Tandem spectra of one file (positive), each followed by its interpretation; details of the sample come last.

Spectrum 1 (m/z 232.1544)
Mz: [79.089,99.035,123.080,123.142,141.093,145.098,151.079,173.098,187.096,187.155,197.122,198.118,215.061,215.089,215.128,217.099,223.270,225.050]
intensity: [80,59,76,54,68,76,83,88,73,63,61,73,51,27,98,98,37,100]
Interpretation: Tentative composition C11H22NO4+. A better scan would help confirm this. Much of the strong signal is not assigned to this ion. Observed at 3.5 min.

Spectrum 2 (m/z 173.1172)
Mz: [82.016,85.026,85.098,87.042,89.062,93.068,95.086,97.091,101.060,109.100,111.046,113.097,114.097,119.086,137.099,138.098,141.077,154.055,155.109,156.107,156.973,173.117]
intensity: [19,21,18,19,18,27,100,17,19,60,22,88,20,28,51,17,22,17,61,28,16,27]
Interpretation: Ion formula C9H17O3+; adduct and structure open. A better scan would help confirm this. Observed at 3.6 min.

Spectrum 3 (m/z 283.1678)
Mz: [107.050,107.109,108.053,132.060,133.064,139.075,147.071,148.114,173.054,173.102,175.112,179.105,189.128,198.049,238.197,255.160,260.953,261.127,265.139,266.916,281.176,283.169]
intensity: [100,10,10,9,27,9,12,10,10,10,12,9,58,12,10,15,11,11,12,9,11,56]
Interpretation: Tentative composition C19H23O2+. Confidence 0.57. Observed at 3.6 min.
Assigned peaks: 107.050 C7H7O+ | 133.064 C9H9O+ | 139.075 C8H11O2+ | 175.112 C12H15O+ | 179.105 C11H15O2+ | 189.128 C13H17O+ | 283.169 C19H23O2+ (precursor)
Chance of each structure for C19H22O2 [M+H]+: 4% 4-[1-(4-hydroxyphenyl)-3-methylcyclohexyl]phenol, CC1CCCC(c2ccc(O)cc2)(c2ccc(O)cc2)C1 | 3% Mestilbol, CCC(=C(CC)c1ccc(OC)cc1)c1ccc(O)cc1 | 3% 4-[1-(4-hydroxyphenyl)-4-methylcyclohexyl]phenol, CC1CCC(c2ccc(O)cc2)(c2ccc(O)cc2)CC1 | 90% none of these

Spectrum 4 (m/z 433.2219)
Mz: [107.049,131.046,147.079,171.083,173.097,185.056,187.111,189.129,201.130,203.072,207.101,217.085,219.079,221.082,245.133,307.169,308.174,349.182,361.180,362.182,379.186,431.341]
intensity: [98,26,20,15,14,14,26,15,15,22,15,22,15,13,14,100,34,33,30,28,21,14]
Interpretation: Tentative composition C24H33O7+. Confidence 0.57. Observed at 3.6 min.
Assigned peaks: 107.049 C7H7O+ | 147.079 C10H11O+ | 173.097 C12H13O+ | 187.111 C13H15O+ | 189.129 C13H17O+ | 201.130 C14H17O+ | 203.072 C12H11O3+ | 207.101 C12H15O3+ | 217.085 C13H13O3+ | 219.079 C16H11O+ | 221.082 C12H13O4+ | 307.169 C21H23O2+ | 349.182 C23H25O3+ | 361.180 C24H25O3+ | 379.186 C24H27O4+
Chance of each structure for C24H32O7 [M+H]+: 14% CCOC(=O)OC1(C(=O)CO)CCC2C3CCC4=CC(=O)C=CC4(C)C3C(O)CC21C | 4% Oc1ccc(CCCCC(CCc2ccc(O)cc2)OC2OCC(O)C(O)C2O)cc1 | 82% none of these

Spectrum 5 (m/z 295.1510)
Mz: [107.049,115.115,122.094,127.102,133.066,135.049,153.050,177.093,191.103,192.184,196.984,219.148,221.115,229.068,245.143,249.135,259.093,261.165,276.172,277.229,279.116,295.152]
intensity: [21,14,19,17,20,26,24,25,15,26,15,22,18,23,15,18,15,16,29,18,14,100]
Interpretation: Tentative composition C16H23O5+. A better scan would help confirm this. Much of the strong signal is not assigned to this ion. Observed at 3.7 min.

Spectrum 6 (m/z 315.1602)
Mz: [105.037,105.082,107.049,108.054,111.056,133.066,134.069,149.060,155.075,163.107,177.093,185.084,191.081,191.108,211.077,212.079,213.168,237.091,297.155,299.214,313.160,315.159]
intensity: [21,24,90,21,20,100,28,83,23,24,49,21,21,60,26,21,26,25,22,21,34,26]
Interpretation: Likely formula C19H22O4 ([M+H]+, ion C19H23O4+). Much of the strong signal is not assigned to this ion. Observed at 3.7 min.

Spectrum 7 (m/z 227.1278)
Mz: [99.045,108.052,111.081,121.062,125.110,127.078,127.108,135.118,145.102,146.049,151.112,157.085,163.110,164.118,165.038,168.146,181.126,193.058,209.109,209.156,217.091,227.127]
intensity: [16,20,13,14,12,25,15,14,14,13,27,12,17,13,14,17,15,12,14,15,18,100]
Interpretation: Tentative composition C12H19O4+. Observed at 3.7 min.

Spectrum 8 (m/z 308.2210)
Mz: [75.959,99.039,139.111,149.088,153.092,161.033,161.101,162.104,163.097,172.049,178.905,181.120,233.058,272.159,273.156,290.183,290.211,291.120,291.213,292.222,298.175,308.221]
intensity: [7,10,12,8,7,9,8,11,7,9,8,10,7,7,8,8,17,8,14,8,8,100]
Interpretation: Tentative composition C18H30NO3+. Observed at 3.7 min.

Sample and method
Organism or sample type: Homo sapiens
MS platform: maXis
Sample metadata: method: reverse phase C18, positive ESI, Maxis Impact II; material: skin swab, lower back; clinical group: healthy; time: Week 9
Title: Lululemon clothes study
